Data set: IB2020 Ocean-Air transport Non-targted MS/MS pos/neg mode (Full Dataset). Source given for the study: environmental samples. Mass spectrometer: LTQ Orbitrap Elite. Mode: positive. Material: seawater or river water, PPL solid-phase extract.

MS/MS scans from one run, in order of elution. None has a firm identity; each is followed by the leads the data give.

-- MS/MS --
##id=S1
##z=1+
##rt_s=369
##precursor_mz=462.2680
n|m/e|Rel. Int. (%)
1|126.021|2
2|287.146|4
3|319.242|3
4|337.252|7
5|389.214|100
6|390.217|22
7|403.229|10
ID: Ion formula probably C26H40NO4S+. This scan alone may not settle the call.
Assigned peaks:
  337.252 = C24H33O+
  389.214 = C23H33O3S+ (C3H7NO lost)
  403.229 = C24H35O3S+ (C2H5NO lost)

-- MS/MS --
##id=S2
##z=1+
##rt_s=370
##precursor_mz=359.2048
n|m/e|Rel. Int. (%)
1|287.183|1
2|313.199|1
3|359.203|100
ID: Ion formula probably C14H27N6O5+. This scan alone may not settle the call.
Chance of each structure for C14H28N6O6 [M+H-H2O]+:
  0.30 COCN(CO)c1nc(N(COC)COC)nc(N(COC)COC)n1
  0.70 other

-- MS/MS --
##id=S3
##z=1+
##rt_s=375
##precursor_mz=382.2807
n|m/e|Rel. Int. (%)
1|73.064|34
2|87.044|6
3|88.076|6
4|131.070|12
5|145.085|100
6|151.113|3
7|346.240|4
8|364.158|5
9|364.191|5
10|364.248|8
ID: Ion C18H40NO7+, likely [M+NH4]+ of C18H36O7; structure open.
Assigned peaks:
  73.064 = C4H9O+
  87.044 = C4H7O2+
  131.070 = C6H11O3+
  145.085 = C7H13O3+

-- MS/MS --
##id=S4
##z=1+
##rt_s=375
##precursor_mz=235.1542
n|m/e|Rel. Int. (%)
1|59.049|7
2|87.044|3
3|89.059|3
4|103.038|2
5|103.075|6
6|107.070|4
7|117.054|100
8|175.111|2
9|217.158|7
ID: Tentatively methyl 2-[2-(2-butoxyethoxy)ethoxy]acetate, CCCCOCCOCCOCC(=O)OC or a related isomer (C11H22O5, [M+H]+).
Assigned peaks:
  59.049 = C3H7O+
  103.075 = C5H11O2+
  117.054 = C5H9O3+
Chance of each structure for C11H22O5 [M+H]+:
  0.38 methyl 2-[2-(2-butoxyethoxy)ethoxy]acetate, CCCCOCCOCCOCC(=O)OC
  0.62 other

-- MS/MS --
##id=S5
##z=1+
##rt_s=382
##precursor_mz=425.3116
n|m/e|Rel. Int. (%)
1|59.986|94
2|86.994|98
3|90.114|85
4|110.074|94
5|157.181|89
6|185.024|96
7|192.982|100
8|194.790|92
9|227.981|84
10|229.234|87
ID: The ion is C21H45O8+. This scan alone may not settle the call.

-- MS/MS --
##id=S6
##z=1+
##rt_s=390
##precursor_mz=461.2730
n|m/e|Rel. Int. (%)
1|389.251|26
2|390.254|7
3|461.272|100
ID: Tentatively CCCCCCOCCOCCOCCOCCOCCOCCOCCC(=O)O or a related isomer (C21H42O9, [M+Na]+).
Assigned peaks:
  389.251 = C20H37O7+ (CH5NaO2 lost)
  461.272 = C21H42NaO9+ precursor
Chance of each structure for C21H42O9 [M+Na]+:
  0.38 CCCCCCOCCOCCOCCOCCOCCOCCOCCC(=O)O
  0.17 CC(O)COC(C)COC(C)COC(C)COC(C)COC(C)COCCC(=O)O
  0.03 CC(O)COC(C)COC(C)COC(C)COC(C)COC(C)COC(C)C(=O)O (in silico)
  0.42 other

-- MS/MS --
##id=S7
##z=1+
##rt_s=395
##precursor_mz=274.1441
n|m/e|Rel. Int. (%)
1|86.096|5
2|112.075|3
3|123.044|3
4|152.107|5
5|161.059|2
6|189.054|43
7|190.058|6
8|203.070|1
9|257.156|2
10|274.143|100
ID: [M+H]+ of C16H19NO3; best candidate, uncertain: O=C(C=CC=Cc1ccc(O)c(O)c1)N1CCCCC1.
Assigned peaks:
  86.096 = C5H12N+
  112.075 = C6H10NO+
  123.044 = C7H7O2+
  152.107 = C9H14NO+
  161.059 = C10H9O2+
  189.054 = C11H9O3+ (C5H11N lost)
  274.143 = C16H20NO3+ precursor
Chance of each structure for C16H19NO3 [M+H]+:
  0.65 O=C(C=CC=Cc1ccc(O)c(O)c1)N1CCCCC1
  0.35 other

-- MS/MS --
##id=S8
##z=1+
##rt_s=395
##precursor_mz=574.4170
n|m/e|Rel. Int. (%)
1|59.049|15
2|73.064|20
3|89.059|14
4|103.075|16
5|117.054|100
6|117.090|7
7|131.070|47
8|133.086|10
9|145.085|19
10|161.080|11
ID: Ion C27H60NO11+, likely [M+NH4]+ of C27H56O11; structure open.
Assigned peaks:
  59.049 = C3H7O+
  73.064 = C4H9O+
  89.059 = C4H9O2+
  103.075 = C5H11O2+
  117.054 = C5H9O3+
  117.090 = C6H13O2+
  131.070 = C6H11O3+
  133.086 = C6H13O3+
  145.085 = C7H13O3+
  161.080 = C7H13O4+

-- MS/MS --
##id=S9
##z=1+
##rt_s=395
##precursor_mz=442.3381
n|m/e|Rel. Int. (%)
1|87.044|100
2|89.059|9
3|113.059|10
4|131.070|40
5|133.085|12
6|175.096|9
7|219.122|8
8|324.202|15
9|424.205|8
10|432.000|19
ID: [M+NH4]+ of C21H44O8, probably PPG (7), CC(O)COC(C)COC(C)COC(C)COC(C)COC(C)COC(C)CO. This scan alone may not settle the call.
Assigned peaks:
  87.044 = C4H7O2+
  89.059 = C4H9O2+ (*COC(C)CO)
  113.059 = C6H9O2+
  131.070 = C6H11O3+
  133.085 = C6H13O3+
  175.096 = C8H15O4+
  219.122 = C10H19O5+
Chance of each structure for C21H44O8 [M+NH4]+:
  0.77 PPG (7), CC(O)COC(C)COC(C)COC(C)COC(C)COC(C)COC(C)CO
  0.23 other

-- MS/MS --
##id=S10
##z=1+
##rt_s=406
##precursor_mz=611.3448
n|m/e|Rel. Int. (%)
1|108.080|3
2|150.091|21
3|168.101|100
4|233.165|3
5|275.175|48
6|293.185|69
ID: The ion is C33H47N4O7+. This scan alone may not settle the call.
Assigned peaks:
  150.091 = C9H12NO+
  168.101 = C9H14NO2+
  275.175 = C16H23N2O2+
  293.185 = C16H25N2O3+

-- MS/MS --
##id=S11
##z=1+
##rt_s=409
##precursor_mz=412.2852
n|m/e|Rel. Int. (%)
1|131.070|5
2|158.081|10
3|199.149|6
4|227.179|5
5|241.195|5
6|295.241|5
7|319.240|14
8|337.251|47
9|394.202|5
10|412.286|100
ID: Candidate ion formulas, none certain: C26H38NO3+ (score 0.73, explains 65%). The first would be C26H37NO3 as [M+H]+. If C26H38NO3+: peaks explained: 337.251 C24H33O+, 319.240 C24H31+, 295.241 C22H31+, 241.195 C18H25+, 227.179 C17H23+, 158.081 C7H12NO3+, 131.070 C6H11O3+. Neutral losses: C2H5NO2 to 337.251.

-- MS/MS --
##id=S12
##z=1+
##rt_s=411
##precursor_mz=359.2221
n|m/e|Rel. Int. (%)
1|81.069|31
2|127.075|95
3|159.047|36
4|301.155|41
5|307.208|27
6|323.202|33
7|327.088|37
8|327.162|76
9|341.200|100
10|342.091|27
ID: The ion is C22H31O4+. This scan alone may not settle the call.

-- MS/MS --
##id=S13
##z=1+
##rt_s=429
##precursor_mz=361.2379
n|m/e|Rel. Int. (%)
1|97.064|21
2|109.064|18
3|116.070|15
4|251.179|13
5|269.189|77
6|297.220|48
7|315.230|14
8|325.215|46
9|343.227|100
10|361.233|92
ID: Neutral losses: H2O to 343.227, 2 H2O to 325.215, CH2O2 to 315.230, CH2O2 + H2O to 297.220. By mass alone: 116.070 C5H10NO2+, 109.064 C7H9O+, 97.064 C6H9O+.

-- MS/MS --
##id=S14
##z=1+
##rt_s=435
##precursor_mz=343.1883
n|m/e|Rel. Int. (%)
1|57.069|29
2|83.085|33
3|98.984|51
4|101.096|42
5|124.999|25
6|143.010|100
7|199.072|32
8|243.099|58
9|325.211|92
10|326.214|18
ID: Tentatively bis(2-butoxyethyl) 2-hydroxyethyl phosphate, CCCCOCCOP(=O)(OCCO)OCCOCCCC or a related isomer (C14H31O7P, [M+H]+).
Assigned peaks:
  57.069 = C4H9+
  83.085 = C6H11+
  98.984 = H4O4P+
  101.096 = C6H13O+
  124.999 = C2H6O4P+
  143.010 = C2H8O5P+
  199.072 = C6H16O5P+
  243.099 = C8H20O6P+
Chance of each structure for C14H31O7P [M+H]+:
  0.39 bis(2-butoxyethyl) 2-hydroxyethyl phosphate, CCCCOCCOP(=O)(OCCO)OCCOCCCC
  0.04 CCCCOCCOCCOP(=O)(O)OCCOCCCC (in silico)
  0.57 other

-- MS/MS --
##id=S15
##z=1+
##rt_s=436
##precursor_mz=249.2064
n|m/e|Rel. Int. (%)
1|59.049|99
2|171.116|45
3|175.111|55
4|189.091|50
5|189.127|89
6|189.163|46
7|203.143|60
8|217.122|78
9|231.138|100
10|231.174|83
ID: Ion formula probably C13H29O4+. The call may need more than this one scan.

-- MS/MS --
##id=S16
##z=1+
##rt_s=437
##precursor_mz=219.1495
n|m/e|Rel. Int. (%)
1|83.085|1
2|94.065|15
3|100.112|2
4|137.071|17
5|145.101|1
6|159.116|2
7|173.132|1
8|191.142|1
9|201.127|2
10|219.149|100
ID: [M+H]+ of C13H18N2O, probably 1-cyclohexyl-3-phenylurea, O=C(Nc1ccccc1)NC1CCCCC1.
Assigned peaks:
  83.085 = C6H11+
  94.065 = C6H8N+
  100.112 = C6H14N+
  137.071 = C7H9N2O+ (C6H10 lost)
  145.101 = C11H13+ (C2H6N2O lost)
  159.116 = C12H15+ (CH4N2O lost)
  219.149 = C13H19N2O+ precursor
Chance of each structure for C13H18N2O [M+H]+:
  0.76 1-cyclohexyl-3-phenylurea, O=C(Nc1ccccc1)NC1CCCCC1
  0.24 other

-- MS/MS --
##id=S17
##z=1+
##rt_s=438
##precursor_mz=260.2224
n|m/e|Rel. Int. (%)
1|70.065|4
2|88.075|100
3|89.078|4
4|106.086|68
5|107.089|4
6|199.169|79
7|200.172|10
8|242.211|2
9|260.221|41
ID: [M+H]+ of C14H29NO3, probably N,N-bis(2-hydroxyethyl)decanamide, CCCCCCCCCC(=O)N(CCO)CCO.
Assigned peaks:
  70.065 = C4H8N+
  88.075 = C4H10NO+
  106.086 = C4H12NO2+ (*N(CCO)CCO)
  199.169 = C12H23O2+ (C2H7NO lost)
  260.221 = C14H30NO3+ precursor
Chance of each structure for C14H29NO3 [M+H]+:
  0.77 N,N-bis(2-hydroxyethyl)decanamide, CCCCCCCCCC(=O)N(CCO)CCO
  0.23 other

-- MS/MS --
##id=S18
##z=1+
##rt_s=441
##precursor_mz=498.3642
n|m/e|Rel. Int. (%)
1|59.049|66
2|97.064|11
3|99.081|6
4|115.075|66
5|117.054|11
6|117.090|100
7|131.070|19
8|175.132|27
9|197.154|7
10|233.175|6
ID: Ion C24H52NO9+, likely [M+NH4]+ of C24H48O9; structure open. This scan alone may not settle the call.
Assigned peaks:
  59.049 = C3H7O+
  97.064 = C6H9O+
  99.081 = C6H11O+
  115.075 = C6H11O2+
  117.054 = C5H9O3+
  117.090 = C6H13O2+
  131.070 = C6H11O3+
  175.132 = C9H19O3+

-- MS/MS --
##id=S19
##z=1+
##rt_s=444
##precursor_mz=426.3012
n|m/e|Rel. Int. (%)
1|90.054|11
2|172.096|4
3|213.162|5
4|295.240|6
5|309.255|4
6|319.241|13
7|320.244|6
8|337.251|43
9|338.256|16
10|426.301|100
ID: Ion C27H40NO3+, likely [M+H-2H2O]+ of C27H43NO5; structure open. Class: Steroids and steroid derivatives.
Assigned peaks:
  90.054 = C3H8NO2+
  172.096 = C8H14NO3+
  295.240 = C22H31+
  319.241 = C24H31+
  337.251 = C24H33O+ (C3H7NO2 lost)
  426.301 = C27H40NO3+ precursor

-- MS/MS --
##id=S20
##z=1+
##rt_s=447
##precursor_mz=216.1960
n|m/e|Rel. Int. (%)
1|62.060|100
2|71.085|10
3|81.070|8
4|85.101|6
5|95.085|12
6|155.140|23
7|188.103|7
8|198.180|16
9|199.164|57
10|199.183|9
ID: Ion C12H26NO2+, likely [M+H]+ of C12H25NO2; structure open. This scan alone may not settle the call.
Assigned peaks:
  62.060 = C2H8NO+
  71.085 = C5H11+
  81.070 = C6H9+
  85.101 = C6H13+
  95.085 = C7H11+
Chance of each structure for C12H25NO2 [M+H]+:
  0.39 NAE 10:0, CCCCCCCCCC(=O)NCCO
  0.08 2-aminoethyl decanoate, CCCCCCCCCC(=O)OCCN
  0.53 other

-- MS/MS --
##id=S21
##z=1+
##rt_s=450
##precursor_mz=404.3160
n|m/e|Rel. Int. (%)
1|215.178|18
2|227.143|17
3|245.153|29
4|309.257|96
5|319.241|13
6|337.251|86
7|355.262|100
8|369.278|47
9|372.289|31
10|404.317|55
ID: Tentatively COC(=O)CCC(C)C1CCC2C3CCC4CC(N)CCC4(C)C3CC(=O)C12C or a related isomer (C25H41NO3, [M+H]+). Class: Steroids and steroid derivatives.
Assigned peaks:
  215.178 = C16H23+
  245.153 = C16H21O2+
  309.257 = C23H33+ (C2H9NO3 lost)
  319.241 = C24H31+ (CH11NO3 lost)
  337.251 = C24H33O+ (CH9NO2 lost)
  355.262 = C24H35O2+ (CH7NO lost)
  369.278 = C25H37O2+ (H2O + NH3 lost)
  372.289 = C24H38NO2+ (CH4O lost)
  404.317 = C25H42NO3+ precursor
Chance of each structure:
  0.32 COC(=O)CCC(C)C1CCC2C3CCC4CC(N)CCC4(C)C3CC(=O)C12C as [M+H]+
  0.09 COC(=O)CCC(C)C1CCC2C3CCC4CCCCC4(C)C3=CC(=O)C12C as [M+NH4]+
  0.59 other

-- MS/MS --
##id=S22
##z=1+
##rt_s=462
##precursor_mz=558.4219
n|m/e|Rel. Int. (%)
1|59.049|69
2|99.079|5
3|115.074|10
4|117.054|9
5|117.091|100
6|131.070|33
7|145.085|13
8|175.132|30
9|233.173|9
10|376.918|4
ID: [M+NH4]+ of C27H56O10; best candidate, uncertain: PPG (9), CC(O)COC(C)COC(C)COC(C)COC(C)COC(C)COC(C)COC(C)COC(C)CO. Class: Organooxygen compounds. This scan alone may not settle the call.
Assigned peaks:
  59.049 = C3H7O+
  99.079 = C6H11O+
  115.074 = C6H11O2+
  117.054 = C5H9O3+
  117.091 = C6H13O2+
  131.070 = C6H11O3+
  145.085 = C7H13O3+
  175.132 = C9H19O3+
Chance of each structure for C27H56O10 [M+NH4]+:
  0.65 PPG (9), CC(O)COC(C)COC(C)COC(C)COC(C)COC(C)COC(C)COC(C)COC(C)CO
  0.35 other

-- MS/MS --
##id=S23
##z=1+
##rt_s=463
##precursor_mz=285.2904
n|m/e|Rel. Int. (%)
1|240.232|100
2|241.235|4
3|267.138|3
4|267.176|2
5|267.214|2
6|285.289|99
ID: Tentatively N-[3-(Dimethylamino)propyl]dodecanamide, CCCCCCCCCCCC(=O)NCCCN(C)C or a related isomer (C17H36N2O, [M+H]+).
Assigned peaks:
  240.232 = C15H30NO+ (C2H7N lost)
  285.289 = C17H37N2O+ precursor
Chance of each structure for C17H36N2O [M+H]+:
  0.66 N-[3-(Dimethylamino)propyl]dodecanamide, CCCCCCCCCCCC(=O)NCCCN(C)C
  0.34 other

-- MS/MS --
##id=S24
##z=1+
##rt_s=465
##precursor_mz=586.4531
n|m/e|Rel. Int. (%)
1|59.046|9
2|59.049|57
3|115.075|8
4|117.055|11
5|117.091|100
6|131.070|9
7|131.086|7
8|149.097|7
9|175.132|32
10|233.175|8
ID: Ion formula probably C29H64NO10+.
Assigned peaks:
  59.049 = C3H7O+
  115.075 = C6H11O2+
  117.055 = C5H9O3+
  117.091 = C6H13O2+
  131.070 = C6H11O3+
  175.132 = C9H19O3+

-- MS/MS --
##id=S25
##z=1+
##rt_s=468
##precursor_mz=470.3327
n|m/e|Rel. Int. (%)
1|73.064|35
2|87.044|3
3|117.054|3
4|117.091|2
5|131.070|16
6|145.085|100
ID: Ion C22H48NO9+, likely [M+NH4]+ of C22H44O9; structure open.
Assigned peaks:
  73.064 = C4H9O+
  131.070 = C6H11O3+
  145.085 = C7H13O3+
Chance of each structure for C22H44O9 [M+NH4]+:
  0.13 CCOC(=O)CCOCCOCCOCCOCCOCCOCCOCC(C)CC
  0.05 CCCCCOCCOCCOCCOCCOCCOCCOCCC(=O)OCC
  0.82 other

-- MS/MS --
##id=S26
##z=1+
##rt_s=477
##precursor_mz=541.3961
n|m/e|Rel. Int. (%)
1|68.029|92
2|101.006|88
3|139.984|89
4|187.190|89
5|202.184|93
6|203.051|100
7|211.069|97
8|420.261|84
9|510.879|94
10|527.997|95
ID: Ion formula probably C27H57O10+. This scan alone may not settle the call.

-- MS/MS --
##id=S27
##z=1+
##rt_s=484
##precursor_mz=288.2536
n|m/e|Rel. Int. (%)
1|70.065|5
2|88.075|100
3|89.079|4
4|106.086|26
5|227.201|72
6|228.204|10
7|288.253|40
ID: Tentatively Lauryl diethanolamide, CCCCCCCCCCCC(=O)N(CCO)CCO or a related isomer (C16H33NO3, [M+H]+). Class: Fatty Acyls.
Assigned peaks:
  70.065 = C4H8N+
  88.075 = C4H10NO+
  106.086 = C4H12NO2+
  227.201 = C14H27O2+ (C2H7NO lost)
  288.253 = C16H34NO3+ precursor
Chance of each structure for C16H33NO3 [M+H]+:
  0.61 Lauryl diethanolamide, CCCCCCCCCCCC(=O)N(CCO)CCO
  0.06 2-(2-hydroxyethylamino)ethyl dodecanoate, CCCCCCCCCCCC(=O)OCCNCCO
  0.33 other

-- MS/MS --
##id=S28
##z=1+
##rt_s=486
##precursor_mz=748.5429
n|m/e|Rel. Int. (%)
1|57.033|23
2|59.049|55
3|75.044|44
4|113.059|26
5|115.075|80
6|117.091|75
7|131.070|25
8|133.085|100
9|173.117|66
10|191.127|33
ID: Ion C36H78NO14+, likely [M+NH4]+ of C36H74O14; structure open.
Assigned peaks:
  57.033 = C3H5O+
  59.049 = C3H7O+
  75.044 = C3H7O2+
  113.059 = C6H9O2+
  115.075 = C6H11O2+
  117.091 = C6H13O2+
  131.070 = C6H11O3+
  133.085 = C6H13O3+
  173.117 = C9H17O3+
  191.127 = C9H19O4+
Chance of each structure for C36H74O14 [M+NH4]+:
  0.04 CC(O)COC(C)COC(C)COC(C)COC(C)COC(C)COC(C)COC(C)COC(C)COC(C)COC(C)COCC(O)CO (in silico)
  0.03 OCCCOCCCOCCCOCCCOCC(COCCCOCCCOCCCOCCCO)OCCCOCCCOCCCO
  0.03 CC(O)COC(C)COC(C)COC(C)COC(C)COC(C)COC(C)COC(C)COC(C)COC(C)COC(C)COC(CO)CO (in silico)
  0.90 other

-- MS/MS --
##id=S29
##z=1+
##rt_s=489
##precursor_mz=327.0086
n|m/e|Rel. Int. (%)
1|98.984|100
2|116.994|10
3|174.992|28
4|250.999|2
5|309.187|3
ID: Ion formula probably C9H19Cl3O4P+.
Chance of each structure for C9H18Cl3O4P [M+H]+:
  0.30 Tris(1-chloro-2-propyl)phosphate, CC(CCl)OP(=O)(OC(C)CCl)OC(C)CCl
  0.04 Tris(2-chloropropyl) phosphate, CC(Cl)COP(=O)(OCC(C)Cl)OCC(C)Cl
  0.66 other

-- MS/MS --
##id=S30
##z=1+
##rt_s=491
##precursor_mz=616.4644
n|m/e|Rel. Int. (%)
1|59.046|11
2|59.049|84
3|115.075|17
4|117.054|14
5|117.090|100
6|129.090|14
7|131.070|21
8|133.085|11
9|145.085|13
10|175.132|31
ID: [M+NH4]+ of C30H62O11; best candidate, uncertain: PPG (10), CC(O)COC(C)COC(C)COC(C)COC(C)COC(C)COC(C)COC(C)COC(C)COC(C)CO.
Assigned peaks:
  59.049 = C3H7O+
  115.075 = C6H11O2+
  117.054 = C5H9O3+
  117.090 = C6H13O2+
  129.090 = C7H13O2+
  131.070 = C6H11O3+
  133.085 = C6H13O3+
  145.085 = C7H13O3+
  175.132 = C9H19O3+
Chance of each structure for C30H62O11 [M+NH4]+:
  0.63 PPG (10), CC(O)COC(C)COC(C)COC(C)COC(C)COC(C)COC(C)COC(C)COC(C)COC(C)CO
  0.07 CC(O)COC(C)COC(C)COC(C)COC(C)COCC(C)OCC(C)OCC(C)OCC(C)OCC(C)O
  0.30 other

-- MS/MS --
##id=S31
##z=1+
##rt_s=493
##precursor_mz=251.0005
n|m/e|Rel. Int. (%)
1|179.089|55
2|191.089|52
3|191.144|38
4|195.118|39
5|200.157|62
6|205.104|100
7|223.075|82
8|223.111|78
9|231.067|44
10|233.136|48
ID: Ion formula probably C6H14Cl2O4P+. This scan alone may not settle the call.

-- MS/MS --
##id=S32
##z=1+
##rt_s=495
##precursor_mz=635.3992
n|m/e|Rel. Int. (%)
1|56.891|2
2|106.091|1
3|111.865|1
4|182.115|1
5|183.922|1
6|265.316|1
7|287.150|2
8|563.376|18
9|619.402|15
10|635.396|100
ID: Ion C30H60NaO12+, likely [M+Na]+ of C30H60O12; structure open. Another ion of the same compound would help confirm this.

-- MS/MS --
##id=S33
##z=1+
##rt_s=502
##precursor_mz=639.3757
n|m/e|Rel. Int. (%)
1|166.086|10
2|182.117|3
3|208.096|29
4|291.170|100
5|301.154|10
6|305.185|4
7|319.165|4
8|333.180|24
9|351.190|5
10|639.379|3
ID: Candidate ion formulas, none certain: C35H51N4O7+ (score 0.24, explains 100%). By mass alone: 166.086 C9H12NO2+.

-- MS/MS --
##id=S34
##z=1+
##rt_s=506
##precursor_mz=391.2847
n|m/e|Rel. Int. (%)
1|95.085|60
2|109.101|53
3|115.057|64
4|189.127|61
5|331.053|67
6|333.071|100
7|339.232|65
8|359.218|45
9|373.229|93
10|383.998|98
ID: Ion C24H39O4+, likely [M+H]+ of C24H38O4; structure open.
